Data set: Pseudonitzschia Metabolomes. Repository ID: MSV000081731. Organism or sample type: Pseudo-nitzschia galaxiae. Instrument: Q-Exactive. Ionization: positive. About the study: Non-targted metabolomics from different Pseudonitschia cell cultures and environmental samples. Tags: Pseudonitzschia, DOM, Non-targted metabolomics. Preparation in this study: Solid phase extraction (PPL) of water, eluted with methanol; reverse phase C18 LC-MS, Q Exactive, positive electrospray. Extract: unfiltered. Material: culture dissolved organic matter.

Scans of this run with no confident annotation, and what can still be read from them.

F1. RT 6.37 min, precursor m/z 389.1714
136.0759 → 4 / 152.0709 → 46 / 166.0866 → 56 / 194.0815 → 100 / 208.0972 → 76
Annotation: Likely formula C20H24N2O6 ([M+H]+, ion C20H25N2O6+).
Ranked candidates for C20H24N2O6 [M+H]+: COC(=O)CCc1c(Cc2[nH]c(C=O)c(C)c2CCC(=O)O)[nH]c(C=O)c1C (45%) | other (55%)
Assigned peaks: 208.0972 C11H14NO3+ | 194.0815 C10H12NO3+ | 166.0866 C9H12NO2+ | 152.0709 C8H10NO2+ | 136.0759 C8H10NO+

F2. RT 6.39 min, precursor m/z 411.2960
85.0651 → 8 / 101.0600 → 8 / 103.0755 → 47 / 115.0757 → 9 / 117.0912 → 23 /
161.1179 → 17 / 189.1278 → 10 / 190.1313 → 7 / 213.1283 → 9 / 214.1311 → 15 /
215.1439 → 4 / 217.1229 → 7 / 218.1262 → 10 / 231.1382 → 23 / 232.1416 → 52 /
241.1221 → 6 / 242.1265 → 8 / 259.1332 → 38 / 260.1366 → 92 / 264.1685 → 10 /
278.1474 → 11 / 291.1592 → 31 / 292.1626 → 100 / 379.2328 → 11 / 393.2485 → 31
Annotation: Likely formula C20H42O8 ([M+H]+, ion C20H43O8+). Much of the strong signal is not assigned to this ion.

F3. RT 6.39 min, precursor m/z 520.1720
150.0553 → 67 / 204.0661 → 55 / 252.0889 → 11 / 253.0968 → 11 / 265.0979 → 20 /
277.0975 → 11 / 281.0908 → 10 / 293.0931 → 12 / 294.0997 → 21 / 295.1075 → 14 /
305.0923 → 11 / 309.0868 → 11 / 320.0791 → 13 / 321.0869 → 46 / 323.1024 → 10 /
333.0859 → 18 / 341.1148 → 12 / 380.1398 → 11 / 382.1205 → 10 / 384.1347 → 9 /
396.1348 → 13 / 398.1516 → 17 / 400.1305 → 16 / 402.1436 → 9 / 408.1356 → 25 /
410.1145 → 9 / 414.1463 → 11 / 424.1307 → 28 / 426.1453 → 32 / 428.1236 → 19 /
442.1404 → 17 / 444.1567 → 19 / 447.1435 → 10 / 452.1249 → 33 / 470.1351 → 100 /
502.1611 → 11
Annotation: Likely formula C27H25N3O8 ([M+H]+, ion C27H26N3O8+).
Assigned peaks: 502.1611 C27H24N3O7+ loss of H2O | 470.1351 C26H20N3O6+ loss of CH6O2 | 452.1249 C26H18N3O5+ loss of CH8O3 | 447.1435 C26H23O7+ loss of CH3N3O | 444.1567 C25H22N3O5+ loss of C2H4O3 | 442.1404 C25H20N3O5+ loss of C2H6O3 | 428.1236 C24H18N3O5+ loss of C3H8O3 | 426.1453 C25H20N3O4+ loss of C2H6O4 | 424.1307 C25H18N3O4+ loss of C2H8O4 | 414.1463 C24H20N3O4+ | 410.1145 C24H16N3O4+ | 408.1356 C25H18N3O3+ | 400.1305 C23H18N3O4+ | 396.1348 C24H18N3O3+ | 384.1347 C23H18N3O3+ | 380.1398 C24H18N3O2+ | 341.1148 C18H17N2O5+ | 333.0859 C16H15NO7+• | 323.1024 C18H15N2O4+ | 321.0869 C18H13N2O4+ | 320.0791 C18H12N2O4+• | 309.0868 C17H13N2O4+ | 305.0923 C18H13N2O3+ | 295.1075 C17H15N2O3+ | 294.0997 C17H14N2O3+• | 293.0931 C17H13N2O3+ | 277.0975 C17H13N2O2+ | 265.0979 C16H13N2O2+ | 253.0968 C15H13N2O2+ | 252.0889 C15H12N2O2+• | 204.0661 C11H10NO3+ | 150.0553 C8H8NO2+

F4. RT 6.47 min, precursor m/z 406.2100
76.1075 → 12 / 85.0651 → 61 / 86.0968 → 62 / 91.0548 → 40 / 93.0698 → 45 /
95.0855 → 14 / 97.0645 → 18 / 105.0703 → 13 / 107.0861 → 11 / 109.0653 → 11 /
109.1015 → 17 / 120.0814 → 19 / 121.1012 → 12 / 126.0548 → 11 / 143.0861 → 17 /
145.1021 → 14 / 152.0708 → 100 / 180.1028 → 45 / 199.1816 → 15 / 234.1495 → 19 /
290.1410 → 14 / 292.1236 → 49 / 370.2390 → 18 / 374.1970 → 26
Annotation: By mass alone: 152.0708 C8H10NO2+, 143.0861 C11H11+, 126.0548 C6H8NO2+, 121.1012 C9H13+, 120.0814 C8H10N+, 109.1015 C8H13+, 109.0653 C7H9O+, 107.0861 C8H11+, 105.0703 C8H9+, 97.0645 C6H9O+, 95.0855 C7H11+, 93.0698 C7H9+, 91.0548 C7H7+, 86.0968 C5H12N+, 85.0651 C5H9O+. Commonly read as 120.0814 (phenylalanine immonium), 91.0548 (benzyl or tropylium), 86.0968 (leucine or isoleucine immonium), though other structures fit. Formula: undetermined. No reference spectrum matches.

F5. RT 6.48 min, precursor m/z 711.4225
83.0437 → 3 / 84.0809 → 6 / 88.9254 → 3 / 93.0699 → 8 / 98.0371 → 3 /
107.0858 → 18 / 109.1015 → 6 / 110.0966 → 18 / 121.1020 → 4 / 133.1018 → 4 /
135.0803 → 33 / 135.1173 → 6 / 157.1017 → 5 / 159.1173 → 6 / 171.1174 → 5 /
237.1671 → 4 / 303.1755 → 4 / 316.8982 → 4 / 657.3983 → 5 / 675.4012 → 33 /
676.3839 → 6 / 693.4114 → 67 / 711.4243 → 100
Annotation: Best ion formula, uncertain: C40H59N2O9+. This ion alone may not settle the call.
Assigned peaks: 711.4243 C40H59N2O9+ precursor | 693.4114 C40H57N2O8+ loss of H2O | 676.3839 C40H54NO8+ loss of H2O + NH3 | 675.4012 C40H55N2O7+ loss of 2 H2O | 657.3983 C38H57O9+ loss of C2H2N2 | 303.1755 C22H23O+ | 171.1174 C13H15+ | 159.1173 C12H15+ | 157.1017 C12H13+ | 135.1173 C10H15+ | 135.0803 C9H11O+ | 133.1018 C10H13+ | 121.1020 C9H13+ | 110.0966 C7H12N+ | 109.1015 C8H13+ | 107.0858 C8H11+ | 93.0699 C7H9+ | 84.0809 C5H10N+

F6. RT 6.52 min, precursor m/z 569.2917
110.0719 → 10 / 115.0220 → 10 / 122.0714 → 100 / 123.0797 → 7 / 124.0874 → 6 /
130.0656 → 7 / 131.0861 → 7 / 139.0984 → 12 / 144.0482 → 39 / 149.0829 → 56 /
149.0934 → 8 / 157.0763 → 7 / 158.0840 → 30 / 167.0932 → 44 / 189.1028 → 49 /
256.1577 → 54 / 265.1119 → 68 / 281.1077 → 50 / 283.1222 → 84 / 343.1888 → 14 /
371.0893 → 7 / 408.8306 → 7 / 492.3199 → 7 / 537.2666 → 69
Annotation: Neutral losses: CH4O to 537.2666. By mass alone: 167.0932 C7H11N4O+, 157.0763 C10H9N2+, 131.0861 C10H11+, 130.0656 C9H8N+, 124.0874 C6H10N3+, 122.0714 C6H8N3+. Formula: undetermined. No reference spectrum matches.

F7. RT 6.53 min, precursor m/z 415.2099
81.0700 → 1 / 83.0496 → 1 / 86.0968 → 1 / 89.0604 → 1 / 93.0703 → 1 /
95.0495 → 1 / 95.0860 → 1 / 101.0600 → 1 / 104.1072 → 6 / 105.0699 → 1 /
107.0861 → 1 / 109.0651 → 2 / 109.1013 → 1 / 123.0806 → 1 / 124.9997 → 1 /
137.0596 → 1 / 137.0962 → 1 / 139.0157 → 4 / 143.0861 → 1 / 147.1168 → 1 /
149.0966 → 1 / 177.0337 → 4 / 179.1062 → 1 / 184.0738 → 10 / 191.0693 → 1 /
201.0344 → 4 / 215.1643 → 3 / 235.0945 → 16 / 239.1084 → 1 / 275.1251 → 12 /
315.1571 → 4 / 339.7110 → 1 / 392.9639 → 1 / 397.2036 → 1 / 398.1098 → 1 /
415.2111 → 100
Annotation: By mass alone: 149.0966 C10H13O+, 147.1168 C11H15+, 143.0861 C11H11+, 137.0962 C9H13O+, 123.0806 C8H11O+, 109.1013 C8H13+, 109.0651 C7H9O+, 107.0861 C8H11+, 105.0699 C8H9+, 104.1072 C5H14NO+, 95.0860 C7H11+, 95.0495 C6H7O+, 93.0703 C7H9+, 86.0968 C5H12N+, 83.0496 C5H7O+, 81.0700 C6H9+. Commonly read as 104.1072 (choline), though other structures fit. Formula: undetermined. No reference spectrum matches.

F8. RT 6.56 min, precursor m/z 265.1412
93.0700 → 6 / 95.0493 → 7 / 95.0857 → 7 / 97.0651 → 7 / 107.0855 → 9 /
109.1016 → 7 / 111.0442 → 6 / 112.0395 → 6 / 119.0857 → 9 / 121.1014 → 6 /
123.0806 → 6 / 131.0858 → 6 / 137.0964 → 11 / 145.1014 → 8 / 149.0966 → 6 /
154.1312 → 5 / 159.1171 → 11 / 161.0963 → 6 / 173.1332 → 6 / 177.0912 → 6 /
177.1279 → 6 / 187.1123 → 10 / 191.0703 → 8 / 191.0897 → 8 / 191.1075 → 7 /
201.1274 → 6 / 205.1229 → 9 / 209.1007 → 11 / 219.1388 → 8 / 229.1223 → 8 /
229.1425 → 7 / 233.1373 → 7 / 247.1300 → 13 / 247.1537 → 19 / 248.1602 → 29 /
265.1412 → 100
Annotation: Neutral losses: H2O to 247.1300. By mass alone: 137.0964 C9H13O+, 123.0806 C8H11O+, 121.1014 C9H13+, 111.0442 C6H7O2+, 109.1016 C8H13+, 107.0855 C8H11+, 97.0651 C6H9O+, 95.0857 C7H11+, 95.0493 C6H7O+, 93.0700 C7H9+. Formula: undetermined. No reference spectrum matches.

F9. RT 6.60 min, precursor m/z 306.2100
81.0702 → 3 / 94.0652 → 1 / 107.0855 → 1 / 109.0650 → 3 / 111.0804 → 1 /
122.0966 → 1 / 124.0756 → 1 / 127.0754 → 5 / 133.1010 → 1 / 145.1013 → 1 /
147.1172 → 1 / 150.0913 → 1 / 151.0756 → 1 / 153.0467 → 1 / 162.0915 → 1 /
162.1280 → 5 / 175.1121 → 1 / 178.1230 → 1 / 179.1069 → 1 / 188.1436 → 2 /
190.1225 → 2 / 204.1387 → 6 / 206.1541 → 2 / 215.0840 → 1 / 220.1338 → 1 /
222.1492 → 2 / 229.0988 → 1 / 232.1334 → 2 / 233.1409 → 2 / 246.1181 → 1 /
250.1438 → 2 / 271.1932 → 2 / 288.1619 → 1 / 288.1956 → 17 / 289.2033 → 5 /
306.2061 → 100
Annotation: By mass alone: 94.0652 C6H8N+, 81.0702 C6H9+. Formula: undetermined. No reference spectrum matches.

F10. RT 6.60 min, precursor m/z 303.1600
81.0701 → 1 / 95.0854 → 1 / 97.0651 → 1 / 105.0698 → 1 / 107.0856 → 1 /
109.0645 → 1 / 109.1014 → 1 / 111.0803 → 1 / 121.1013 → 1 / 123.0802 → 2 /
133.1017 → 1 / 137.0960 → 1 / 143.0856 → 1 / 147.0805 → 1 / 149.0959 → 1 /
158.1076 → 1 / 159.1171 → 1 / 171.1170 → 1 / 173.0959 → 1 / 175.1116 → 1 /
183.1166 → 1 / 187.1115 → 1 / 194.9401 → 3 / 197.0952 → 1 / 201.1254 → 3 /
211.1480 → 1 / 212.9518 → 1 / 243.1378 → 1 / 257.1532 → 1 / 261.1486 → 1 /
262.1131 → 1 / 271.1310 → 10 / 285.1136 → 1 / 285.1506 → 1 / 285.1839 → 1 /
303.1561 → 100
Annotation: Neutral losses: C2H2O to 261.1486. By mass alone: 171.1170 C13H15+, 159.1171 C12H15+, 143.0856 C11H11+, 137.0960 C9H13O+, 133.1017 C10H13+, 123.0802 C8H11O+, 121.1013 C9H13+, 111.0803 C7H11O+, 109.1014 C8H13+, 107.0856 C8H11+, 105.0698 C8H9+, 97.0651 C6H9O+, 95.0854 C7H11+, 81.0701 C6H9+. Formula: undetermined. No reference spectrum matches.

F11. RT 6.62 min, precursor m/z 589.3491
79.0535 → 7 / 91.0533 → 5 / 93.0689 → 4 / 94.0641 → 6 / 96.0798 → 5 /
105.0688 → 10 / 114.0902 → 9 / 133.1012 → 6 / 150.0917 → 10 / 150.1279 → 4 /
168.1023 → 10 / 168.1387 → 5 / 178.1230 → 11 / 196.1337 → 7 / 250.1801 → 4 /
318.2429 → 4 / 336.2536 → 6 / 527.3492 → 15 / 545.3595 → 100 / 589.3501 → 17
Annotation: Best ion formula, uncertain: C32H49N2O8+.
Assigned peaks: 589.3501 C32H49N2O8+ precursor | 545.3595 C31H49N2O6+ loss of CO2 | 527.3492 C31H47N2O5+ loss of CH2O3 | 336.2536 C20H34NO3+ | 318.2429 C20H32NO2+ | 250.1801 C15H24NO2+ | 196.1337 C11H18NO2+ | 178.1230 C11H16NO+ | 168.1387 C10H18NO+ | 168.1023 C9H14NO2+ | 150.1279 C10H16N+ | 150.0917 C9H12NO+ | 133.1012 C10H13+ | 79.0535 C6H7+

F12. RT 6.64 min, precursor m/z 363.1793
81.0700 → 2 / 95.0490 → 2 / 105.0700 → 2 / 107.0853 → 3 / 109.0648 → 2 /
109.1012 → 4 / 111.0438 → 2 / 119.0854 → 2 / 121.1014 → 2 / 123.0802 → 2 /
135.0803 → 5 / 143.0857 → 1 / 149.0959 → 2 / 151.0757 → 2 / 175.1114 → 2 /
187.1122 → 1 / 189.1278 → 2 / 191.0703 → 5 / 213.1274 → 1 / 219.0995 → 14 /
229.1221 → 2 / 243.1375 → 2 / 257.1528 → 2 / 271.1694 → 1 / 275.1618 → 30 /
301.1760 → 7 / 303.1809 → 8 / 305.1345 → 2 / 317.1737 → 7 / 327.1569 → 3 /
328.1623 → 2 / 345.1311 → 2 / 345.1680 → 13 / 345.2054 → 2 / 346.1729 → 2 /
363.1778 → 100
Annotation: Neutral losses: H2O to 345.1680, CH2O2 to 317.1737. By mass alone: 151.0757 C9H11O2+, 135.0803 C9H11O+, 123.0802 C8H11O+, 121.1014 C9H13+, 119.0854 C9H11+, 109.1012 C8H13+, 109.0648 C7H9O+, 107.0853 C8H11+, 105.0700 C8H9+, 95.0490 C6H7O+, 81.0700 C6H9+. Candidate ion formulas, none certain: C18H28NaO6+, score 0.24. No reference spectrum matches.

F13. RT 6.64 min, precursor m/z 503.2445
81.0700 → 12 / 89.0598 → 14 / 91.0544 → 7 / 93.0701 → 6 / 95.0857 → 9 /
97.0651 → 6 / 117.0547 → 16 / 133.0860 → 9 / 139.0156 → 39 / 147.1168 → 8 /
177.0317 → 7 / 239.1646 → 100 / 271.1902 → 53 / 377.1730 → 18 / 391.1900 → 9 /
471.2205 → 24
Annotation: By mass alone: 147.1168 C11H15+, 133.0860 C6H13O3+, 117.0547 C5H9O3+, 97.0651 C6H9O+, 95.0857 C7H11+, 93.0701 C7H9+, 91.0544 C7H7+, 89.0598 C4H9O2+, 81.0700 C6H9+. Formula: undetermined. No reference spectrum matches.

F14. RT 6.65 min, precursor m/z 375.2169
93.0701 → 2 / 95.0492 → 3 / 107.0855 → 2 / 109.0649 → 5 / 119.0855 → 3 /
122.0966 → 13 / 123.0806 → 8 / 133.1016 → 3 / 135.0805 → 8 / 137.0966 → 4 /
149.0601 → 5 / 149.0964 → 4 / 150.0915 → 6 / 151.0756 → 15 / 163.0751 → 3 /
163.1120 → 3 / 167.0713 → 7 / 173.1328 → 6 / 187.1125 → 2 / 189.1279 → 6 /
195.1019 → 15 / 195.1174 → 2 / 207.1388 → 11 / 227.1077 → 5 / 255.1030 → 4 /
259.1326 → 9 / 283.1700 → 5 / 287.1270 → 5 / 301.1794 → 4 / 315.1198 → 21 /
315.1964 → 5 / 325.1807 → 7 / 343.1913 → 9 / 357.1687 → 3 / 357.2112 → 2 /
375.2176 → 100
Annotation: Likely formula C22H30O5 ([M+H]+, ion C22H31O5+).
Assigned peaks: 375.2176 C22H31O5+ precursor | 343.1913 C21H27O4+ loss of CH4O | 325.1807 C21H25O3+ loss of CH6O2 | 315.1964 C20H27O3+ loss of C2H4O2 | 301.1794 C19H25O3+ loss of C3H6O2 | 287.1270 C17H19O4+ loss of C5H12O | 283.1700 C19H23O2+ loss of C3H8O3 | 259.1326 C16H19O3+ | 227.1077 C15H15O2+ | 207.1388 C13H19O2+ | 195.1174 C15H15+ | 195.1019 C11H15O3+ | 189.1279 C13H17O+ | 187.1125 C13H15O+ | 173.1328 C13H17+ | 167.0713 C9H11O3+ | 163.1120 C11H15O+ | 163.0751 C10H11O2+ | 151.0756 C9H11O2+ | 149.0964 C10H13O+ | 149.0601 C9H9O2+ | 137.0966 C9H13O+ | 135.0805 C9H11O+ | 133.1016 C10H13+ | 123.0806 C8H11O+ | 119.0855 C9H11+ | 109.0649 C7H9O+ | 107.0855 C8H11+ | 95.0492 C6H7O+ | 93.0701 C7H9+

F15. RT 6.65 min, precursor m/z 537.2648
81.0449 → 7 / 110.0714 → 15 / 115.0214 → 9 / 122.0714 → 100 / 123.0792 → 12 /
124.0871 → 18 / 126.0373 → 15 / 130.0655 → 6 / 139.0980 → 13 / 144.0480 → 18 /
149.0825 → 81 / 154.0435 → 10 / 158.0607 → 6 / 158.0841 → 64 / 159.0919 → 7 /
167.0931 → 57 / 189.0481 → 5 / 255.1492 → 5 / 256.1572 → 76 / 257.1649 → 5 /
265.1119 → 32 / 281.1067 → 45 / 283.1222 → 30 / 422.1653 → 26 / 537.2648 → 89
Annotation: By mass alone: 167.0931 C7H11N4O+, 159.0919 C10H11N2+, 149.0825 C7H9N4+, 139.0980 C6H11N4+, 130.0655 C9H8N+, 124.0871 C6H10N3+, 122.0714 C6H8N3+, 110.0714 C5H8N3+, 81.0449 C4H5N2+. Commonly read as 110.0714 (histidine immonium), though other structures fit. Candidate ion formulas, none certain: C28H37N6O3S+, score 0.09. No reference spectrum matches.

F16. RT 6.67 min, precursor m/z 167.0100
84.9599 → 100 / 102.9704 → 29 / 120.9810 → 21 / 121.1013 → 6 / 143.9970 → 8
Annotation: Probably not a sample metabolite as such: calcium adduct ion, CaC3H8N2O2Na+.
